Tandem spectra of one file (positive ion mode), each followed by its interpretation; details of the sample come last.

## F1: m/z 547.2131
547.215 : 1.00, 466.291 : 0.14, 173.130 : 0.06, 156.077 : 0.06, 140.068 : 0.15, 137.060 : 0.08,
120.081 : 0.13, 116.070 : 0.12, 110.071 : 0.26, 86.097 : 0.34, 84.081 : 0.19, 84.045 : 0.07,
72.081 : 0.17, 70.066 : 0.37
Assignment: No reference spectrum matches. No confident formula. Low-mass fragments fit 120.081 C8H10N+, 116.070 C5H10NO2+, 110.071 C5H8N3+, 86.097 C5H12N+, 84.081 C5H10N+, 84.045 C4H6NO+, 72.081 C4H10N+, 70.066 C4H8N+. Retention time: 155 s.

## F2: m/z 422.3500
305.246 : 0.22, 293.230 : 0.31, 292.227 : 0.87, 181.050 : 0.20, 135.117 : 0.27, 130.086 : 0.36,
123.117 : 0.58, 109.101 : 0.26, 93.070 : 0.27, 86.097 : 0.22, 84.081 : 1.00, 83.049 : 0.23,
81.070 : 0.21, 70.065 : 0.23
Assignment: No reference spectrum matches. No confident formula. Low-mass fragments fit 135.117 C10H15+, 123.117 C9H15+, 109.101 C8H13+, 93.070 C7H9+, 86.097 C5H12N+, 84.081 C5H10N+, 83.049 C5H7O+, 81.070 C6H9+, 70.065 C4H8N+. Retention time: 162 s.

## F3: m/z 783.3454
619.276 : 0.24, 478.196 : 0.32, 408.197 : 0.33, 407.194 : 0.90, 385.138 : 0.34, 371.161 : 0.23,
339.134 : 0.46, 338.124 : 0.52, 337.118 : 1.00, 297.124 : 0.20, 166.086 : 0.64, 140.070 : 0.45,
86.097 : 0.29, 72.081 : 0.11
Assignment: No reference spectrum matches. No confident formula. Low-mass fragments fit 86.097 C5H12N+, 72.081 C4H10N+. Retention time: 171 s.

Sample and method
Sample origin: Mus musculus
Acquired on: Q Exactive
Study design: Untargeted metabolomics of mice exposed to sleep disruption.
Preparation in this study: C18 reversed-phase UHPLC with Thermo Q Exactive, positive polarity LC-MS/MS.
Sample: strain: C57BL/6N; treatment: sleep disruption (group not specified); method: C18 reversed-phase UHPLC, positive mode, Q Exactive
Dataset: ONR MouseStudy
Keywords: Sleep disruption
Accession: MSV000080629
